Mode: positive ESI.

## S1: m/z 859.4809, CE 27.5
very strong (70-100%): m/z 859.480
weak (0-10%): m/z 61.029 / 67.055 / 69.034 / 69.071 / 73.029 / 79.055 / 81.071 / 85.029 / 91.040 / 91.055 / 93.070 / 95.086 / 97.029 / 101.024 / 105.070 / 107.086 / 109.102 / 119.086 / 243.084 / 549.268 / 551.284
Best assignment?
Best ion formula, uncertain: C45H72NaO14+. Estimated probability 0.65.
Fragment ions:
- 859.480: C45H72NaO14+ (precursor)
- 549.268: C27H42NaO10+
- 243.084: C9H16NaO6+
- 119.086: C9H11+
- 109.102: C8H13+
- 107.086: C8H11+
- 105.070: C8H9+
- 101.024: C4H5O3+
- 97.029: C5H5O2+
- 95.086: C7H11+
- 93.070: C7H9+
- 91.055: C7H7+
- 91.040: C3H7O3+
- 85.029: C4H5O2+
- 81.071: C6H9+
- 79.055: C6H7+
- 73.029: C3H5O2+
- 69.071: C5H9+
- 69.034: C4H5O+
- 67.055: C5H7+
- 61.029: C2H5O2+

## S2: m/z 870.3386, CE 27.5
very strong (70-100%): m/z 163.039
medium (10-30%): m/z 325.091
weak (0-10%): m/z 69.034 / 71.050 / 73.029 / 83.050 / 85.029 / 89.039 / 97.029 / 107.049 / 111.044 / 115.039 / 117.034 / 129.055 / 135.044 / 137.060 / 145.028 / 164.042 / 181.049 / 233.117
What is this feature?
Best ion formula, uncertain: C40H56NO20+. Estimated probability 0.81.
Fragment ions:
- 325.091: C15H17O8+
- 163.039: C9H7O3+
- 145.028: C9H5O2+
- 135.044: C8H7O2+
- 97.029: C5H5O2+
- 85.029: C4H5O2+
- 73.029: C3H5O2+

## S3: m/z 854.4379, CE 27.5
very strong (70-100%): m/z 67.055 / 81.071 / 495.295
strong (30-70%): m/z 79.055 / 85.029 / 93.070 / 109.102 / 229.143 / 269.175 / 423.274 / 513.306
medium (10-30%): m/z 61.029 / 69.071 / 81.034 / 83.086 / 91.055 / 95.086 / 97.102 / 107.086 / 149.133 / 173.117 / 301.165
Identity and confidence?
By mass alone: 173.117 C9H17O3+, 149.133 C11H17+, 109.102 C8H13+, 107.086 C8H11+, 97.102 C7H13+, 95.086 C7H11+, 93.070 C7H9+, 91.055 C7H7+, 85.029 C4H5O2+, 83.086 C6H11+, 81.071 C6H9+, 81.034 C5H5O+, 79.055 C6H7+.

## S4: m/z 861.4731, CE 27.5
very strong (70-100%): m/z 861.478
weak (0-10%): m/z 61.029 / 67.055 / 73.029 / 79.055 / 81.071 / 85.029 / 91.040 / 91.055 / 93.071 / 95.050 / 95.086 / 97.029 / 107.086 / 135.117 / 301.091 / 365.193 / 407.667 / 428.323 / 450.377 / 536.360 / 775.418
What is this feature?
By mass alone: 135.117 C10H15+, 107.086 C8H11+, 95.086 C7H11+, 91.055 C7H7+, 91.040 C3H7O3+, 79.055 C6H7+.

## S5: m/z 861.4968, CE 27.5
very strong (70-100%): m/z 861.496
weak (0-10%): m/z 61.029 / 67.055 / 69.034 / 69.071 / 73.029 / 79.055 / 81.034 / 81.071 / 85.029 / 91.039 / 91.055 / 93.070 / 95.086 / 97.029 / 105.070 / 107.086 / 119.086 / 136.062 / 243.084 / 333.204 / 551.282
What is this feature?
By mass alone: 136.062 C5H6N5+, 119.086 C9H11+, 107.086 C8H11+, 105.070 C8H9+, 97.029 C5H5O2+, 93.070 C7H9+, 91.055 C7H7+, 91.039 C3H7O3+, 85.029 C4H5O2+, 81.071 C6H9+.

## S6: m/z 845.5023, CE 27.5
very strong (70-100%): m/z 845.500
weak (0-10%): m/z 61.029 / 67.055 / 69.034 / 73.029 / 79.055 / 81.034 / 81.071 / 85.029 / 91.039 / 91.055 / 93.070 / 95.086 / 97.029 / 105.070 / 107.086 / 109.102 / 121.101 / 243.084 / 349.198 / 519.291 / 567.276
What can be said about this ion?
By mass alone: 121.101 C9H13+, 109.102 C8H13+, 107.086 C8H11+, 105.070 C8H9+, 97.029 C5H5O2+, 95.086 C7H11+, 93.070 C7H9+, 91.055 C7H7+, 91.039 C3H7O3+, 85.029 C4H5O2+, 81.071 C6H9+, 81.034 C5H5O+, 79.055 C6H7+.

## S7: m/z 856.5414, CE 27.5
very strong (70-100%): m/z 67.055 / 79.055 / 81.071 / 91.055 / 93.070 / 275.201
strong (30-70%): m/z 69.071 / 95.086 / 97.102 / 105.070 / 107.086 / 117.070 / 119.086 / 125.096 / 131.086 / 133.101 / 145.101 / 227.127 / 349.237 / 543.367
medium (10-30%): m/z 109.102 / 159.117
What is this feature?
By mass alone: 159.117 C12H15+, 145.101 C11H13+, 133.101 C10H13+, 131.086 C10H11+, 125.096 C8H13O+, 119.086 C9H11+, 117.070 C9H9+, 109.102 C8H13+, 107.086 C8H11+, 105.070 C8H9+, 97.102 C7H13+, 95.086 C7H11+, 93.070 C7H9+, 91.055 C7H7+, 81.071 C6H9+, 79.055 C6H7+.

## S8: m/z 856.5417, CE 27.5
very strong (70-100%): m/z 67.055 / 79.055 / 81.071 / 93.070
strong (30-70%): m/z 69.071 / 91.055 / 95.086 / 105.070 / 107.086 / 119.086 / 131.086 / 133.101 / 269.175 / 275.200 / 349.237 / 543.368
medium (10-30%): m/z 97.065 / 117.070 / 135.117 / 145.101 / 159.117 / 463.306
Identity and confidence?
By mass alone: 159.117 C12H15+, 145.101 C11H13+, 135.117 C10H15+, 133.101 C10H13+, 131.086 C10H11+, 119.086 C9H11+, 117.070 C9H9+, 107.086 C8H11+, 105.070 C8H9+, 97.065 C6H9O+, 95.086 C7H11+, 93.070 C7H9+, 91.055 C7H7+, 81.071 C6H9+, 79.055 C6H7+.

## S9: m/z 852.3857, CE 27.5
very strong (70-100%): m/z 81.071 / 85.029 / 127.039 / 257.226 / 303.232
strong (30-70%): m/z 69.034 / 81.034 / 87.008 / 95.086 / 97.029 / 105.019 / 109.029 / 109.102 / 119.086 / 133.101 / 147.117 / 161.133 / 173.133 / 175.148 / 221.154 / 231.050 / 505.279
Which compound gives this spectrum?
By mass alone: 173.133 C13H17+, 161.133 C12H17+, 147.117 C11H15+, 133.101 C10H13+, 127.039 C6H7O3+, 119.086 C9H11+, 109.102 C8H13+, 109.029 C6H5O2+, 105.019 C3H5O4+, 97.029 C5H5O2+, 95.086 C7H11+, 87.008 C3H3O3+, 85.029 C4H5O2+, 81.071 C6H9+, 81.034 C5H5O+.

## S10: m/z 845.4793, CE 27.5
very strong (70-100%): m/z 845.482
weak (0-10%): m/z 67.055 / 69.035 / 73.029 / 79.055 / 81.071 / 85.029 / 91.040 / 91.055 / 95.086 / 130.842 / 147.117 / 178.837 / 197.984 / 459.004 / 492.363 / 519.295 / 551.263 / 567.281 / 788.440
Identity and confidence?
By mass alone: 147.117 C11H15+, 95.086 C7H11+.

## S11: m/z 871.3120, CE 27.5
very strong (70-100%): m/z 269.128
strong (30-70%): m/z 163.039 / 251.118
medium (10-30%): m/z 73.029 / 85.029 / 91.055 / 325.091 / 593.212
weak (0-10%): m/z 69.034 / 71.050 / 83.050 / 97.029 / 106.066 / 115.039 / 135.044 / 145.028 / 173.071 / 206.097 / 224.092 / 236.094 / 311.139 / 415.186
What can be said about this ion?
By mass alone: 97.029 C5H5O2+, 91.055 C7H7+, 85.029 C4H5O2+, 83.050 C5H7O+.

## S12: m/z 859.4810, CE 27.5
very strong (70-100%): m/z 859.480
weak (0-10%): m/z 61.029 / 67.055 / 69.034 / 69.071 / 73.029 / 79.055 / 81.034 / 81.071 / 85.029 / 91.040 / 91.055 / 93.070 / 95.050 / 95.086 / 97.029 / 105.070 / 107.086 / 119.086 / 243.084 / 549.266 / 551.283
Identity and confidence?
Best ion formula, uncertain: C45H72NaO14+. Estimated probability 0.65.
Fragment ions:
- 859.480: C45H72NaO14+ (precursor)
- 551.283: C27H44NaO10+
- 549.266: C27H42NaO10+
- 243.084: C9H16NaO6+
- 119.086: C9H11+
- 107.086: C8H11+
- 105.070: C8H9+
- 97.029: C5H5O2+
- 95.086: C7H11+
- 95.050: C6H7O+
- 93.070: C7H9+
- 91.055: C7H7+
- 91.040: C3H7O3+
- 85.029: C4H5O2+
- 81.071: C6H9+
- 81.034: C5H5O+
- 79.055: C6H7+
- 73.029: C3H5O2+
- 69.071: C5H9+
- 69.034: C4H5O+
- 67.055: C5H7+
- 61.029: C2H5O2+

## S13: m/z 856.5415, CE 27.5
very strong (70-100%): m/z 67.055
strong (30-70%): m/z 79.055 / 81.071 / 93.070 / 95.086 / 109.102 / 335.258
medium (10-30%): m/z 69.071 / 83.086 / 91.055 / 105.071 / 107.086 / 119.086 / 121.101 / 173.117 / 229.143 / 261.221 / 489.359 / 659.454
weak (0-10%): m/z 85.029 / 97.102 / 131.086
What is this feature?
By mass alone: 173.117 C9H17O3+, 131.086 C10H11+, 121.101 C9H13+, 119.086 C9H11+, 109.102 C8H13+, 107.086 C8H11+, 105.071 C8H9+, 97.102 C7H13+, 95.086 C7H11+, 93.070 C7H9+, 91.055 C7H7+, 85.029 C4H5O2+, 81.071 C6H9+.

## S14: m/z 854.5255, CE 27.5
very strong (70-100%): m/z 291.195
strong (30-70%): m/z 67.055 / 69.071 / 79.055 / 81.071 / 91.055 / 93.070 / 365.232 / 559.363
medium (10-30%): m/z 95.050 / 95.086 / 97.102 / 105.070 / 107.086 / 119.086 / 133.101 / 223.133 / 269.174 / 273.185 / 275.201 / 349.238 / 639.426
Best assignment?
By mass alone: 133.101 C10H13+, 119.086 C9H11+, 107.086 C8H11+, 105.070 C8H9+, 97.102 C7H13+, 95.086 C7H11+, 95.050 C6H7O+, 93.070 C7H9+, 91.055 C7H7+, 81.071 C6H9+, 79.055 C6H7+.

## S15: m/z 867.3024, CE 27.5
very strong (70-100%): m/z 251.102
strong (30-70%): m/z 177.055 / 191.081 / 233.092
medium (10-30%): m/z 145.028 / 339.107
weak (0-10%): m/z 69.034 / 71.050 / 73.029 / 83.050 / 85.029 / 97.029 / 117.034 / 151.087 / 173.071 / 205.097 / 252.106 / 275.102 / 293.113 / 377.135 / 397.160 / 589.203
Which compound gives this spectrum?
By mass alone: 97.029 C5H5O2+, 85.029 C4H5O2+.

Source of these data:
Organism listed for the study: Leonurus japonicus
Instrument: Q Exactive
Title: Reference metabolome of Leonurus japonicus, several tissues, redundant spectra removed
